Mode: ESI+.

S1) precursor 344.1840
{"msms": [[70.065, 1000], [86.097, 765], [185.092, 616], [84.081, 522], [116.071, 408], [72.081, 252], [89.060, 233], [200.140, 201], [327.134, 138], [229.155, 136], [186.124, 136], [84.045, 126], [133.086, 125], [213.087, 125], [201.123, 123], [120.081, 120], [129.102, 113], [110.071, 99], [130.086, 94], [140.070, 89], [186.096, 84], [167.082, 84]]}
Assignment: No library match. Formula: undetermined. By mass alone: 167.082 C8H11N2O2+, 133.086 C6H13O3+, 130.086 C6H12NO2+, 129.102 C6H13N2O+, 120.081 C8H10N+, 116.071 C5H10NO2+, 110.071 C5H8N3+, 89.060 C4H9O2+, 86.097 C5H12N+, 84.081 C5H10N+, 84.045 C4H6NO+, 72.081 C4H10N+, 70.065 C4H8N+. Possible markers: 89.060 (polyethylene glycol unit), 86.097 (leucine or isoleucine immonium), 84.081 (lysine or pipecolate immonium). Observed at 1.7 min.

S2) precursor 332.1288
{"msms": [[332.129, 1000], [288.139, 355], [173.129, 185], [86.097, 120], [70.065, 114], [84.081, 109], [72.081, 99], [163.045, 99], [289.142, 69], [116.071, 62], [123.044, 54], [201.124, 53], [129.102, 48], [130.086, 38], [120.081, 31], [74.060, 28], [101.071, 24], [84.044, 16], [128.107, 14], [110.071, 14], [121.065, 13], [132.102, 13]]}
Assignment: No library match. Formula: undetermined. Neutral losses: CO2 to 288.139. By mass alone: 173.129 C8H17N2O2+, 130.086 C6H12NO2+, 123.044 C7H7O2+, 120.081 C8H10N+, 116.071 C5H10NO2+, 101.071 C4H9N2O+, 86.097 C5H12N+, 84.081 C5H10N+, 74.060 C3H8NO+, 72.081 C4H10N+, 70.065 C4H8N+. Possible markers: 86.097 (leucine or isoleucine immonium), 84.081 (lysine or pipecolate immonium), 70.065 (proline immonium). Observed at 1.7 min.

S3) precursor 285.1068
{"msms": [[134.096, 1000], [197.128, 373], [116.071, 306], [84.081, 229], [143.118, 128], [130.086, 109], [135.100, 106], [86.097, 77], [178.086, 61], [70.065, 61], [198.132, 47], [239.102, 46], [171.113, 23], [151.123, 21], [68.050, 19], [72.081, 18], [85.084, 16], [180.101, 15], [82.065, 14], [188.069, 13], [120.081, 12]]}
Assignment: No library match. Candidate ion formulas, none certain: C12H17N2O6+, score 0.52. Top candidate: [M+H]+ of C12H16N2O6. If C12H17N2O6+: main product ions: 239.102 C11H15N2O4+, 197.128 C10H17N2O2+, 178.086 C10H12NO2+, 134.096 C9H12N+, 130.086 C6H12NO2+, 116.071 C5H10NO2+, 86.097 C5H12N+, 84.081 C5H10N+, 70.065 C4H8N+. Observed at 1.7 min.

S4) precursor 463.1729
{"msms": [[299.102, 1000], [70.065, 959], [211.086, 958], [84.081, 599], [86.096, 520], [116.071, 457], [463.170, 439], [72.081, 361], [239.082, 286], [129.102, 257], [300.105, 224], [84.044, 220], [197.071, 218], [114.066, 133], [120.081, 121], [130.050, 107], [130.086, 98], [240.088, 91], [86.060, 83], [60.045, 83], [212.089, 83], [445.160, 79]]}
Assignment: Likely metal adduct ion. Observed at 1.8 min.

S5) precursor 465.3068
{"msms": [[465.307, 1000, "precursor"], [100.076, 941, "C5H10NO+"], [130.086, 416, "C6H12NO2+"], [171.149, 287, "C9H19N2O+"], [70.065, 153, "C4H8N+"], [201.160, 127, "C10H21N2O2+"], [116.071, 89, "C5H10NO2+"], [72.081, 81, "C4H10N+"], [86.097, 77, "C5H12N+"], [84.081, 72, "C5H10N+"], [129.102, 63, "C6H13N2O+"], [101.079, 58], [317.255, 55, "C15H33N4O3+"], [220.133, 52, "C13H18NO2+"], [349.212, 51, "C19H29N2O4+"], [112.076, 37], [366.239, 36], [110.071, 35], [120.081, 35], [131.090, 31], [130.050, 31], [84.045, 29]]}
Assignment: Ion C24H41N4O5+, likely [M+H]+ of C24H40N4O5; structure open. Observed at 1.7 min.
Possible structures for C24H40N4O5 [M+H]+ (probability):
CC(=O)NCCCNCCCCN(CCCNC(=O)C(C)O)C(=O)CCc1ccc(O)cc1 (in silico) (0.11)
other (0.89)

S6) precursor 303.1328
{"msms": [[143.118, 1000], [285.123, 912, "C16H17N2O3+"], [303.134, 876, "precursor"], [195.092, 760, "C13H11N2+"], [72.081, 718, "C4H10N+"], [86.097, 386, "C5H12N+"], [171.113, 342, "C8H15N2O2+"], [286.127, 213], [84.081, 173, "C5H10N+"], [106.065, 150, "C7H8N+"], [196.096, 116], [157.134, 113], [70.065, 112, "C4H8N+"], [258.132, 107], [144.103, 95, "C7H14NO2+"], [144.121, 91], [177.054, 86, "C10H9O3+"], [207.091, 84, "C14H11N2+"], [132.102, 79, "C6H14NO2+"], [130.086, 66, "C6H12NO2+"], [116.070, 64, "C5H10NO2+"], [120.081, 63, "C8H10N+"]]}
Assignment: Composition C16H19N2O4+; not identified further. Observed at 1.8 min.

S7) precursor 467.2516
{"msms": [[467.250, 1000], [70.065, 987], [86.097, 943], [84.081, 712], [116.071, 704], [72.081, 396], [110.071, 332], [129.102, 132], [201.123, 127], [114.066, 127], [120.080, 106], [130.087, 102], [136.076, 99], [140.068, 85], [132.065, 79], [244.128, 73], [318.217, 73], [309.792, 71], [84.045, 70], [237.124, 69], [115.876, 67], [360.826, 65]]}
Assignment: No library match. Formula: undetermined. By mass alone: 132.065 C5H10NO3+, 130.087 C6H12NO2+, 129.102 C6H13N2O+, 120.080 C8H10N+, 116.071 C5H10NO2+, 114.066 C4H8N3O+, 110.071 C5H8N3+, 86.097 C5H12N+, 84.081 C5H10N+, 84.045 C4H6NO+, 72.081 C4H10N+, 70.065 C4H8N+. Possible markers: 110.071 (histidine immonium), 86.097 (leucine or isoleucine immonium), 84.081 (lysine or pipecolate immonium). Observed at 1.8 min.

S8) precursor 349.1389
{"msms": [[86.097, 1000, "C5H12N+"], [70.065, 933, "C4H8N+"], [84.081, 810, "C5H10N+"], [331.127, 701], [116.071, 617, "C5H10NO2+"], [182.081, 532, "C9H12NO3+"], [72.081, 528, "C4H10N+"], [253.152, 520], [138.053, 371], [110.071, 348], [120.081, 342, "C8H10N+"], [136.062, 319], [231.113, 251, "C13H15N2O2+"], [129.102, 225, "C6H13N2O+"], [349.140, 205, "precursor"], [102.054, 194, "C4H8NO2+"], [114.066, 138], [332.131, 133], [84.045, 129, "C4H6NO+"], [254.080, 110, "C15H12NO3+"], [130.087, 98, "C6H12NO2+"], [229.157, 97]]}
Assignment: Tentative composition C17H21N2O6+. Another ion of the same compound would help confirm this. Observed at 1.8 min.

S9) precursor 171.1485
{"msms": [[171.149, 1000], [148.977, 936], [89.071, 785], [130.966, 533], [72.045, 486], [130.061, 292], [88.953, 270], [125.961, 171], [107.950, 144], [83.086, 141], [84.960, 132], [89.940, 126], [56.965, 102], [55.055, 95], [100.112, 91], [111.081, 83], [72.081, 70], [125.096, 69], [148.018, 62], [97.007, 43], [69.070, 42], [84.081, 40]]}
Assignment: Ion C9H19N2O+, likely [M+H]+ of C9H18N2O; structure open. Some main peaks are unassigned, so the spectrum may be mixed. Observed at 1.8 min.

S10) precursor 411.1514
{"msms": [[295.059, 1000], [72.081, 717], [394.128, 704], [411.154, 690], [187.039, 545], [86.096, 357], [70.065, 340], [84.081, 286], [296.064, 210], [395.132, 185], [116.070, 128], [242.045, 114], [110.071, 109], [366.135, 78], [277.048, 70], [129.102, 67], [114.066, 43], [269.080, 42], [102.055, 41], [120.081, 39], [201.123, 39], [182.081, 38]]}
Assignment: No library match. Candidate ion formulas, none certain: C20H24N2NaO6+, score 0.38. By mass alone: 129.102 C6H13N2O+, 116.070 C5H10NO2+, 110.071 C5H8N3+, 86.096 C5H12N+, 84.081 C5H10N+, 72.081 C4H10N+, 70.065 C4H8N+. Possible markers: 86.096 (leucine or isoleucine immonium), 84.081 (lysine or pipecolate immonium), 70.065 (proline immonium). Observed at 1.8 min.

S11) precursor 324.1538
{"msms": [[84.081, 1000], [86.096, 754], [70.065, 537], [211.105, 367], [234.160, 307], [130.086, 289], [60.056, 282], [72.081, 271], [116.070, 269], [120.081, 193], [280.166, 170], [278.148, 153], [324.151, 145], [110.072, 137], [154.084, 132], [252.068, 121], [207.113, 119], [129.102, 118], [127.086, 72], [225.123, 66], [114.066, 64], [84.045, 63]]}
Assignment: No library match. Candidate ion formulas, none certain: C15H22N3O5+, score 0.16. Neutral losses: CH2O2 to 278.148. By mass alone: 130.086 C6H12NO2+, 120.081 C8H10N+, 116.070 C5H10NO2+, 86.096 C5H12N+, 84.081 C5H10N+, 84.045 C4H6NO+, 72.081 C4H10N+, 70.065 C4H8N+. Possible markers: 120.081 (phenylalanine immonium), 86.096 (leucine or isoleucine immonium), 84.081 (lysine or pipecolate immonium). Observed at 1.8 min.

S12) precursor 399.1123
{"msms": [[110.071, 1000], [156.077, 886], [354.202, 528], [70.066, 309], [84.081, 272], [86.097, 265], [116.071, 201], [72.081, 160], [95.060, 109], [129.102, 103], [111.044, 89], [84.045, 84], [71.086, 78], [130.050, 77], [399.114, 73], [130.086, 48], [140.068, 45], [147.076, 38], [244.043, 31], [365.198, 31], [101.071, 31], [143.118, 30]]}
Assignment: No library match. Formula: undetermined. By mass alone: 130.050 C5H8NO3+, 116.071 C5H10NO2+, 111.044 C6H7O2+, 110.071 C5H8N3+, 95.060 C5H7N2+, 86.097 C5H12N+, 84.081 C5H10N+, 84.045 C4H6NO+, 72.081 C4H10N+, 71.086 C5H11+, 70.066 C4H8N+. Possible markers: 110.071 (histidine immonium), 86.097 (leucine or isoleucine immonium), 84.081 (lysine or pipecolate immonium). Observed at 1.7 min.

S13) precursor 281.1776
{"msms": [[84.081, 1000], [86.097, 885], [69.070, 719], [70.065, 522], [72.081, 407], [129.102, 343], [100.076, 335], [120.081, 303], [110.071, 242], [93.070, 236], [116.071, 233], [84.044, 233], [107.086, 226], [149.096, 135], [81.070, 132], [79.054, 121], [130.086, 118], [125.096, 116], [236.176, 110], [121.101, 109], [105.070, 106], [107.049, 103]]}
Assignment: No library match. Candidate ion formulas, none certain: C16H26ClN2+, score 0.11. By mass alone: 120.081 C8H10N+, 110.071 C5H8N3+, 107.086 C8H11+, 105.070 C8H9+, 93.070 C7H9+, 86.097 C5H12N+, 84.081 C5H10N+, 81.070 C6H9+, 79.054 C6H7+, 72.081 C4H10N+, 70.065 C4H8N+, 69.070 C5H9+. Possible markers: 120.081 (phenylalanine immonium), 110.071 (histidine immonium), 86.097 (leucine or isoleucine immonium). Observed at 1.8 min.

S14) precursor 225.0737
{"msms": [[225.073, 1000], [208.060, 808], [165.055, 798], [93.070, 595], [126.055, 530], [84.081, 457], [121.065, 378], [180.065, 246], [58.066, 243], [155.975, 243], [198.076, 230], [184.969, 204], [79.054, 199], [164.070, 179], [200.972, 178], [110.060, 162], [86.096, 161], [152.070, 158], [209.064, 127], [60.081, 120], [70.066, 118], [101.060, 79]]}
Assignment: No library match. Formula: undetermined. By mass alone: 101.060 C5H9O2+, 93.070 C7H9+, 79.054 C6H7+, 70.066 C4H8N+, 60.081 C3H10N+, 58.066 C3H8N+. Observed at 1.7 min.

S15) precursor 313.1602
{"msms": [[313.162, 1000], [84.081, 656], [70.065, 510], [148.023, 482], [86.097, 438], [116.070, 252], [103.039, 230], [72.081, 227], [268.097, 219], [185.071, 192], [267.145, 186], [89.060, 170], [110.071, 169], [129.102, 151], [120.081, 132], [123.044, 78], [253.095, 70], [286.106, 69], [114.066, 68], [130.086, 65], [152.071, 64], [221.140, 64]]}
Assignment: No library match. Formula: undetermined. By mass alone: 130.086 C6H12NO2+, 129.102 C6H13N2O+, 116.070 C5H10NO2+, 114.066 C4H8N3O+, 110.071 C5H8N3+, 103.039 C4H7O3+, 89.060 C4H9O2+, 86.097 C5H12N+, 84.081 C5H10N+, 72.081 C4H10N+, 70.065 C4H8N+. Possible markers: 110.071 (histidine immonium), 89.060 (polyethylene glycol unit), 86.097 (leucine or isoleucine immonium). Observed at 1.8 min.

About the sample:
Source: Mus musculus
Acquired on: Q Exactive
Study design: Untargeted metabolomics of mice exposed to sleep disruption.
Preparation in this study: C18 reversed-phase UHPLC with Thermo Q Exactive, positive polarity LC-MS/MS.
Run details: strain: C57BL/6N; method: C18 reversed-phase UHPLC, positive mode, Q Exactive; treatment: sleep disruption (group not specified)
Data set: ONR MouseStudy
